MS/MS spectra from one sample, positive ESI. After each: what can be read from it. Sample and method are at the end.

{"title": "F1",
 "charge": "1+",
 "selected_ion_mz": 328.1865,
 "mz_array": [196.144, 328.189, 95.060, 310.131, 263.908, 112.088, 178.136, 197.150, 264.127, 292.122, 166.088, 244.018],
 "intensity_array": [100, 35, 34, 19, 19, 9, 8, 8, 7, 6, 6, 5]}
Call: Losses from the precursor: C5H8O4 to 196.144. Low-mass fragments fit 95.060 C5H7N2+. tR 37 s.

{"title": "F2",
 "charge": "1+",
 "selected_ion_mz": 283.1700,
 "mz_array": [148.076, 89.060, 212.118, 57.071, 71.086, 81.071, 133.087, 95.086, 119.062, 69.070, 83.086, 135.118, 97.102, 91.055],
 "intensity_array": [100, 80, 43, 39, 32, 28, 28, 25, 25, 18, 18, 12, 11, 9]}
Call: Low-mass fragments fit 97.102 C7H13+, 95.086 C7H11+, 91.055 C7H7+, 89.060 C4H9O2+, 83.086 C6H11+, 81.071 C6H9+, 71.086 C5H11+, 69.070 C5H9+, 57.071 C4H9+. Commonly read as 89.060 (polyethylene glycol unit), though other structures fit. tR 86 s.

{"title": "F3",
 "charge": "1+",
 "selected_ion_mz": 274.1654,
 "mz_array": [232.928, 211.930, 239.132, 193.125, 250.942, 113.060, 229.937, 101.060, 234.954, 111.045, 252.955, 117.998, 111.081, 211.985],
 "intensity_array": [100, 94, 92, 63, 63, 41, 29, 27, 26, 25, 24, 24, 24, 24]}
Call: Best ion formula, uncertain: C13H24NO5+. This spectrum alone may not be enough to confirm it. tR 148 s.

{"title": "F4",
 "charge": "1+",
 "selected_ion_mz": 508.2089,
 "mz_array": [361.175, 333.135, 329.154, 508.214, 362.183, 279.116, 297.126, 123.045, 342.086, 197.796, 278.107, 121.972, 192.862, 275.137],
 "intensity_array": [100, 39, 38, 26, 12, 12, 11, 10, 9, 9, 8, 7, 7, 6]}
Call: Low-mass fragments fit 123.045 C7H7O2+. Formula candidates: C25H35NO8P+ (86% of fragment height). tR 162 s.

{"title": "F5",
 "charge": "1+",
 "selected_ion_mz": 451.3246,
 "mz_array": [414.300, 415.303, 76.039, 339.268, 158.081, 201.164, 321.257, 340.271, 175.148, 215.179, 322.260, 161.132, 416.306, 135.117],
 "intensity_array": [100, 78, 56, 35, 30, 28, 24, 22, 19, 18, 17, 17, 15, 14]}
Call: [M+H]+ of C26H43NO5: Glycoursodeoxycholic acid, CC(CCC(=O)NCC(=O)O)C1CCC2C3C(O)CC4CC(O)CCC4(C)C3CCC12C, or an isomer much like it. What was isolated is the M+1 isotope of that ion. Confidence 0.93. tR 262 s.

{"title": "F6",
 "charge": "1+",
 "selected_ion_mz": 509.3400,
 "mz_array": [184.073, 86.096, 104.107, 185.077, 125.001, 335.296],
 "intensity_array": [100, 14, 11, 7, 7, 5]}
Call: Low-mass fragments fit 104.107 C5H14NO+, 86.096 C5H12N+. tR 296 s.

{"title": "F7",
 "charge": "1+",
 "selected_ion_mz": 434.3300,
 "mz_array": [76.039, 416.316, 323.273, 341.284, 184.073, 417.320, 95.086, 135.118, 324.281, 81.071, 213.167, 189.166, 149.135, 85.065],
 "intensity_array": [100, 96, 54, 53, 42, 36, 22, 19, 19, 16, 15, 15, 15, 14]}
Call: Low-mass fragments fit 95.086 C7H11+, 85.065 C5H9O+, 81.071 C6H9+, 76.039 C2H6NO2+. tR 300 s.

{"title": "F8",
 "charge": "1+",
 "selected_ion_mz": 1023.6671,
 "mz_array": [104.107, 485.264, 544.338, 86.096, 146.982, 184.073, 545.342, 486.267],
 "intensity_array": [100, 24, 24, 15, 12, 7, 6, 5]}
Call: Low-mass fragments fit 104.107 C5H14NO+, 86.096 C5H12N+. Commonly read as 104.107 (choline), though other structures fit. tR 311 s.

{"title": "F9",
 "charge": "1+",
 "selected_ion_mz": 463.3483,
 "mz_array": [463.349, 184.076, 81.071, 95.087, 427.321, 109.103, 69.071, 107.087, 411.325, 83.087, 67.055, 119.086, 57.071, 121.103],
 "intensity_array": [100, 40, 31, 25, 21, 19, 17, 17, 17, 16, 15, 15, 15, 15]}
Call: Low-mass fragments fit 119.086 C9H11+, 69.071 C5H9+, 67.055 C5H7+, 57.071 C4H9+. tR 318 s.

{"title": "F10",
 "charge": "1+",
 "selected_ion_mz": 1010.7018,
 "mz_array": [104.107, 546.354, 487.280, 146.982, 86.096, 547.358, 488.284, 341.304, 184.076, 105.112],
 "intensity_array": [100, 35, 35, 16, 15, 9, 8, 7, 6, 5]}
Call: Low-mass fragments fit 104.107 C5H14NO+, 86.096 C5H12N+. Commonly read as 104.107 (choline), though other structures fit. tR 322 s.

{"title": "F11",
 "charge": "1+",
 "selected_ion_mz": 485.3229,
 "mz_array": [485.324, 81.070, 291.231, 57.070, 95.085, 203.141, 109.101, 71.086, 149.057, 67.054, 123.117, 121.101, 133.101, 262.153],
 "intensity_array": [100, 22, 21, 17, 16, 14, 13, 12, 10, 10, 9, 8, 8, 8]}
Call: Low-mass fragments fit 133.101 C10H13+, 123.117 C9H15+, 121.101 C9H13+, 109.101 C8H13+, 95.085 C7H11+, 81.070 C6H9+, 71.086 C5H11+, 67.054 C5H7+, 57.070 C4H9+. tR 324 s.

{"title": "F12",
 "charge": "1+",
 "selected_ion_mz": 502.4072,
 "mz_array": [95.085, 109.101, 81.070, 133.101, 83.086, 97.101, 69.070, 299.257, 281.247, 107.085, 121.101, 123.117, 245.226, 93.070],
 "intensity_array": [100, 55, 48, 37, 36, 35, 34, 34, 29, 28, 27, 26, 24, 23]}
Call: Ion C28H56NO6+, likely [M+NH4]+ of C28H52O6; structure open. This scan alone may not settle the call. Confidence 0.84. tR 329 s.
Assigned peaks: 299.257 C18H35O3+ | 281.247 C18H33O2+ | 245.226 C18H29+ | 133.101 C10H13+ | 123.117 C9H15+ | 121.101 C9H13+ | 109.101 C8H13+ | 107.085 C8H11+ | 97.101 C7H13+ | 95.085 C7H11+ | 93.070 C7H9+ | 83.086 C6H11+ | 81.070 C6H9+ | 69.070 C5H9+

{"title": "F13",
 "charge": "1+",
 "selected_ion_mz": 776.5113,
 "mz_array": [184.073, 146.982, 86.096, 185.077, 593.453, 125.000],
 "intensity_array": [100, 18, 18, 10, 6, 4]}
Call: Best ion formula, uncertain: C40H75NO11P+. Likely class: Glycerophospholipids. Confidence 0.64. tR 337 s.
Assigned peaks: 184.073 C5H15NO4P+ | 125.000 C2H6O4P+ | 86.096 C5H12N+
Ranked candidates for C40H74NO11P [M+H]+: CCCCCCCCCCCCCC(=O)OCC(COP(=O)([O-])OCC[N+](C)(C)C)OC(=O)CC=CCC1C(O)CC(O)C1C=CC(O)CCCCC, p=0.06 | CCCCCCCCCCCCCC(=O)OC(COC(=O)CC=CCC1C(O)CC(O)C1C=CC(O)CCCCC)COP(=O)([O-])OCC[N+](C)(C)C, p=0.05 | other, p=0.89

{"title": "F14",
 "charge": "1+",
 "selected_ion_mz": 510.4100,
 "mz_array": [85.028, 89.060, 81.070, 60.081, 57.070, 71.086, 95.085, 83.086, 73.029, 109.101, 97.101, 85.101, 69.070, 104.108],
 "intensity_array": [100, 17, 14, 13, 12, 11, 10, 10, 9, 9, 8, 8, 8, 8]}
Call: Low-mass fragments fit 109.101 C8H13+, 97.101 C7H13+, 95.085 C7H11+, 89.060 C4H9O2+, 85.101 C6H13+, 85.028 C4H5O2+, 83.086 C6H11+, 81.070 C6H9+, 73.029 C3H5O2+, 71.086 C5H11+, 69.070 C5H9+, 60.081 C3H10N+, 57.070 C4H9+. Commonly read as 89.060 (polyethylene glycol unit), 85.028 (the acylcarnitine marker), though other structures fit. tR 339 s.

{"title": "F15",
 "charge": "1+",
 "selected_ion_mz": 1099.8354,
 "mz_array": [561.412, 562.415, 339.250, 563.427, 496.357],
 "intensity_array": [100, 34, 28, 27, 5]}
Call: Best ion formula, uncertain: C64H116NaO12+. Another ion of the same compound would help confirm this. Much of the strong signal is not assigned to this ion. tR 340 s.

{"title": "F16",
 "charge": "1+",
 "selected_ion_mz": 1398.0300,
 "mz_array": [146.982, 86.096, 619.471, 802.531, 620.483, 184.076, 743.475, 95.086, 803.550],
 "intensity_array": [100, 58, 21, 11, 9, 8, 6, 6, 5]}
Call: Low-mass fragments fit 95.086 C7H11+, 86.096 C5H12N+. tR 353 s.

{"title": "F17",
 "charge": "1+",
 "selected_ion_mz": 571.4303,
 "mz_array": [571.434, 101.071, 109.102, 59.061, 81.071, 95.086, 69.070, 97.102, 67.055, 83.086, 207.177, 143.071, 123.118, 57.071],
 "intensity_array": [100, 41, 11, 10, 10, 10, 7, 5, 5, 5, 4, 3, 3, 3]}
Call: Low-mass fragments fit 123.118 C9H15+, 101.071 C4H9N2O+, 97.102 C7H13+, 95.086 C7H11+, 83.086 C6H11+, 81.071 C6H9+, 69.070 C5H9+, 67.055 C5H7+, 59.061 C2H7N2+, 57.071 C4H9+. tR 354 s.

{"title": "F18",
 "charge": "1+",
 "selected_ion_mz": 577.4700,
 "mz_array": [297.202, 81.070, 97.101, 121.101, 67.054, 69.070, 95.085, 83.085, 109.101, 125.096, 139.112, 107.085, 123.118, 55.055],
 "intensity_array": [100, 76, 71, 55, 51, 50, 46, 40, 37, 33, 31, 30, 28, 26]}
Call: Best ion formula, uncertain: C32H65O8+. This scan alone may not settle the call. Confidence 0.69. tR 356 s.
Assigned peaks: 139.112 C9H15O+ | 125.096 C8H13O+ | 121.101 C9H13+ | 109.101 C8H13+ | 107.085 C8H11+ | 97.101 C7H13+ | 95.085 C7H11+ | 83.085 C6H11+ | 81.070 C6H9+ | 69.070 C5H9+ | 67.054 C5H7+ | 55.055 C4H7+

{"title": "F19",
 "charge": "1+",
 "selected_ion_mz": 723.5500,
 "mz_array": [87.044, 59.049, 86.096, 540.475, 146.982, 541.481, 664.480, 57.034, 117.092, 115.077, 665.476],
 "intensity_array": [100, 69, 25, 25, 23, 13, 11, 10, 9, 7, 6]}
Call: Low-mass fragments fit 87.044 C4H7O2+, 86.096 C5H12N+, 59.049 C3H7O+, 57.034 C3H5O+. Formula candidates: C41H75N2O8+ (73% of fragment height). tR 360 s.

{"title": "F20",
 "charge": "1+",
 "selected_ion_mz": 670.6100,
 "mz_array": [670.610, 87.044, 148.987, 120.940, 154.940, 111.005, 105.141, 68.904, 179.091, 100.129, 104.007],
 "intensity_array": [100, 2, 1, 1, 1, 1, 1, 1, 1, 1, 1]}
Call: Best ion formula, uncertain: C42H81NNaO3+. Another ion of the same compound would help confirm this. tR 407 s.

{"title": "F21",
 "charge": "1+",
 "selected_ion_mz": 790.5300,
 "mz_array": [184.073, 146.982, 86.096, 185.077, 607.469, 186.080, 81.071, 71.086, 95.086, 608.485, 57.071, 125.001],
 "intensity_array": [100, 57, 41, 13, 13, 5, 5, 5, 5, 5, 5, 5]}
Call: Low-mass fragments fit 86.096 C5H12N+, 81.071 C6H9+. tR 407 s.

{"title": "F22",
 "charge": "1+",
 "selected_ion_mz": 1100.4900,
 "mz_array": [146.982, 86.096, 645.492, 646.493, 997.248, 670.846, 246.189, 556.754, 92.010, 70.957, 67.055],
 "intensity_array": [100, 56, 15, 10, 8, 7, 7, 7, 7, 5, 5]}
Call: Low-mass fragments fit 86.096 C5H12N+, 67.055 C5H7+. Commonly read as 86.096 (leucine or isoleucine immonium), though other structures fit. tR 423 s.

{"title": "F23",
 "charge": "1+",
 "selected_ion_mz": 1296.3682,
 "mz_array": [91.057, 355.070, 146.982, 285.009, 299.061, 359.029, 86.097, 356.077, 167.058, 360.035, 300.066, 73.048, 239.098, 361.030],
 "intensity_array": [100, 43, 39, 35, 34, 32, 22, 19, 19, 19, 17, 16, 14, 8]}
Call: Likely siloxane background ion. Confidence 0.95. tR 458 s.

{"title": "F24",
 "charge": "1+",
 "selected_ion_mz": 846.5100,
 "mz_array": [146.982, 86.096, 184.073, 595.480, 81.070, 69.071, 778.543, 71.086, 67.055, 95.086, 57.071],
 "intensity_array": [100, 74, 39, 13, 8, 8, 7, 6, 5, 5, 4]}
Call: Low-mass fragments fit 86.096 C5H12N+, 81.070 C6H9+, 71.086 C5H11+, 69.071 C5H9+, 67.055 C5H7+. tR 458 s.

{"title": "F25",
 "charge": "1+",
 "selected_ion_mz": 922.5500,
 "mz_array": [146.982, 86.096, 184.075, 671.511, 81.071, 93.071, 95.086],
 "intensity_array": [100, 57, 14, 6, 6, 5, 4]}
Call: Low-mass fragments fit 93.071 C7H9+, 86.096 C5H12N+, 81.071 C6H9+. tR 458 s.

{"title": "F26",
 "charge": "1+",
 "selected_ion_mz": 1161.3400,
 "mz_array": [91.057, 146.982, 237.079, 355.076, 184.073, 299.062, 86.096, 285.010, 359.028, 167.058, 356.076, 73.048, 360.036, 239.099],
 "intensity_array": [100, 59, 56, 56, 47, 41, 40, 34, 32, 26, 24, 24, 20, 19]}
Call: Likely siloxane background ion. Confidence 0.95. tR 458 s.

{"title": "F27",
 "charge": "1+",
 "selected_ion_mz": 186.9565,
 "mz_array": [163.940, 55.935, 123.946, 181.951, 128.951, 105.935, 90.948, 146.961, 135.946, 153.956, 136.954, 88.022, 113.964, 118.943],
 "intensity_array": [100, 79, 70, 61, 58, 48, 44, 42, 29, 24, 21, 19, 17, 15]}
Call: Likely inorganic or metal-containing ion. Confidence 0.80. tR 540 s.

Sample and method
Source: Homo sapiens
MS platform: Q Exactive
Study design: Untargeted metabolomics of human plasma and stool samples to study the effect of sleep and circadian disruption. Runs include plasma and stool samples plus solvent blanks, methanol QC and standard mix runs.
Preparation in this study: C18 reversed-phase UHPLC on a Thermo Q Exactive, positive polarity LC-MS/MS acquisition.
Material: blood plasma
Method: C18 RP-UHPLC, positive mode, Q Exactive
Dataset: ONR HumanStudy
Keywords: Sleep
Accession: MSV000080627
